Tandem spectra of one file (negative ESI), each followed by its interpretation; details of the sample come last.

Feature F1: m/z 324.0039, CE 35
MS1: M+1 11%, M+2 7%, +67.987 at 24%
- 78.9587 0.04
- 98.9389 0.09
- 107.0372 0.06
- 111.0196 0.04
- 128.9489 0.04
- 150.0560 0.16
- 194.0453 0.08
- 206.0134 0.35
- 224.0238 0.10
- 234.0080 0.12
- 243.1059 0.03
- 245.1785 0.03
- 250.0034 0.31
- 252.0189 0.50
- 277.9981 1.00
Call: Losses from the precursor: CH2O2 to 277.9981, C2H2O3 to 250.0034. No confident formula. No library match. It comes off at 6.5 min.

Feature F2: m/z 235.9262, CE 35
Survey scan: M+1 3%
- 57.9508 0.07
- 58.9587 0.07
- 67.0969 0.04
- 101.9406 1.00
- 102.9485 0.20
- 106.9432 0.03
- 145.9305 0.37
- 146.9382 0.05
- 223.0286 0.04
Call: Likely inorganic or metal-containing ion. It comes off at 6.5 min.

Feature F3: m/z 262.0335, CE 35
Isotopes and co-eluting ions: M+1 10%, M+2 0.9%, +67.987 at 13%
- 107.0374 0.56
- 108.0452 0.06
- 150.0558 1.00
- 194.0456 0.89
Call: Likely N-Acetyl Mesalazine, CC(=O)Nc1ccc(O)c(C(=O)O)c1 (C9H9NO4, [M-H+HCOONa]-). Likely class: Benzene and substituted derivatives. Another ion of the same compound would help confirm this. It comes off at 6.6 min.
Peak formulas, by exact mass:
107.0374 C6H5NO-•
108.0452 C6H6NO-
150.0558 C8H8NO2-
194.0456 C9H8NO4-

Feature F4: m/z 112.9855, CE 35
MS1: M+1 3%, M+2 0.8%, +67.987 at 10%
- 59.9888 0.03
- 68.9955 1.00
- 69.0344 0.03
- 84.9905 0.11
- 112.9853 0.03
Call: Likely Trifluoroacetic acid, O=C(O)C(F)(F)F (C2HF3O2, [M-H]-). Likely class: Carboxylic acids and derivatives. It comes off at 6.6 min.
Structure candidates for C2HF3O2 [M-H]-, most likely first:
Trifluoroacetic acid, O=C(O)C(F)(F)F (81%)
something else (19%)
Peak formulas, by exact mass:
68.9955 CF3-
84.9905 CF3O-
112.9853 precursor

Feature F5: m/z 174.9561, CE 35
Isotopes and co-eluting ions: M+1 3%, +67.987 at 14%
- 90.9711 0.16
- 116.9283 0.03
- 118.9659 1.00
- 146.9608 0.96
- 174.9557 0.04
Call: Probably not a sample metabolite as such: calcium adduct ion, CaC3H3O6-. It comes off at 6.6 min.

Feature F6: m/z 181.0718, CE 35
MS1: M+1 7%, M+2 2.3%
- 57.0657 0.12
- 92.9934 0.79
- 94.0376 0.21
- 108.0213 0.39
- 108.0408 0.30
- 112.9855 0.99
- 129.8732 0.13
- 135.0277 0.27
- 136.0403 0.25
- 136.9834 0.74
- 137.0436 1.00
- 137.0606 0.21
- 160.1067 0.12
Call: Best ion formula, uncertain: C6H13O6-. Much of the strong signal is not assigned to this ion. It comes off at 6.6 min.

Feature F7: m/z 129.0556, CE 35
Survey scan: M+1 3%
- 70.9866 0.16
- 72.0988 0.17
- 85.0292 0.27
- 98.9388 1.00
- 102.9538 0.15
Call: Best ion formula, uncertain: C6H9O3-. Much of the strong signal is not assigned to this ion. It comes off at 6.6 min.

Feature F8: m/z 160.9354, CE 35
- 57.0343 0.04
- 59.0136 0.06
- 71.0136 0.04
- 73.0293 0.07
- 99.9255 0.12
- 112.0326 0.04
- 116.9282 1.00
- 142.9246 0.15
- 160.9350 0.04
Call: Likely inorganic or metal-containing ion. It comes off at 6.6 min.

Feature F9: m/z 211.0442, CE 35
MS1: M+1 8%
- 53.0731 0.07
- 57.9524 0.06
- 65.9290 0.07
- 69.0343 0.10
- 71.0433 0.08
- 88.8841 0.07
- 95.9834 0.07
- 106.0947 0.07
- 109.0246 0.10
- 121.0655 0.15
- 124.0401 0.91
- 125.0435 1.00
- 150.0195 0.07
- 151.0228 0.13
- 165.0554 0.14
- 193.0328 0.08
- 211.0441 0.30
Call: Ion formula C9H8NO5-; adduct and structure open. What was isolated is the M+1 isotope of that ion. It comes off at 6.6 min.

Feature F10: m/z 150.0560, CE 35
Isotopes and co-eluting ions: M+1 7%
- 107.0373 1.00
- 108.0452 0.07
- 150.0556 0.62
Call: Tentatively Acetaminophen, CC(=O)Nc1ccc(O)cc1 or a related isomer (C8H9NO2, [M-H]-). It comes off at 6.6 min.
Structure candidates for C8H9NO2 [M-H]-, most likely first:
Acetaminophen, CC(=O)Nc1ccc(O)cc1 (48%)
something else (52%)
Peak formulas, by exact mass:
107.0373 C6H5NO-•
108.0452 C6H6NO-
150.0556 precursor

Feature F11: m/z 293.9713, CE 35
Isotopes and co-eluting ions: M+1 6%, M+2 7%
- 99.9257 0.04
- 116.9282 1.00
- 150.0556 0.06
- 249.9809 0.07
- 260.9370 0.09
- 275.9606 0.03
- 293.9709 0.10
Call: Likely inorganic or metal-containing ion. It comes off at 6.6 min.

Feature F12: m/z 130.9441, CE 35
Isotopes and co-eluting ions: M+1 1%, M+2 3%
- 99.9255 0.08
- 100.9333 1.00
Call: Likely inorganic or metal-containing ion. It comes off at 6.6 min.

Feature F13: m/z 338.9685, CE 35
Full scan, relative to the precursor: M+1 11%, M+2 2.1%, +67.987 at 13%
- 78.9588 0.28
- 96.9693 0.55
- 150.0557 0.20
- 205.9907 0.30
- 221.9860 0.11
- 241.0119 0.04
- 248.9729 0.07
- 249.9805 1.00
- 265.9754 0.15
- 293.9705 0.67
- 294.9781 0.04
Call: Likely inorganic or metal-containing ion. It comes off at 6.6 min.

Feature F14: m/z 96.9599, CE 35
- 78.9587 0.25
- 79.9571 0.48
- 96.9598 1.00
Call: Likely inorganic or metal-containing ion. It comes off at 6.6 min.

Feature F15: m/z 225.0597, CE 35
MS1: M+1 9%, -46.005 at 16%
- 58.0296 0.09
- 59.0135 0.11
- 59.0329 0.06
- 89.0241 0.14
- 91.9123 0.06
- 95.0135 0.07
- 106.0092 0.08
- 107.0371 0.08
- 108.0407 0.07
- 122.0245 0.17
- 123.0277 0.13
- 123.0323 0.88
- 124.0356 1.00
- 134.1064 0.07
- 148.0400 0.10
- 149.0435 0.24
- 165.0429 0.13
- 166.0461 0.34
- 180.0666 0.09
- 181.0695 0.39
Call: Ion formula C10H10NO5-; adduct and structure open. What was isolated is the M+1 isotope of that ion. It comes off at 6.6 min.

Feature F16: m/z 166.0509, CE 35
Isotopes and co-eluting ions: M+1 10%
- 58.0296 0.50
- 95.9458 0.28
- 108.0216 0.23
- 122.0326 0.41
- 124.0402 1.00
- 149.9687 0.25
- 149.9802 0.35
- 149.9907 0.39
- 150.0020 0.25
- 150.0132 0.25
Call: Likely formula C8H9NO3 ([M-H]-, ion C8H8NO3-). Much of the strong signal is not assigned to this ion. It comes off at 6.6 min.

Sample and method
Organism or sample type: Homo sapiens
Instrument: Thermo Fusion Tribrid Orbitrap
Clinical group: ulcerative colitis
Material: colon biopsy
Treatment: after FMT-AID
Sample: sample source: Biopsy; factor: Post-FMT; chromatography: Reversed phase; ACQUITY UPLC CSH C18 (100 x 1 mm, 1.7 um)
Dataset: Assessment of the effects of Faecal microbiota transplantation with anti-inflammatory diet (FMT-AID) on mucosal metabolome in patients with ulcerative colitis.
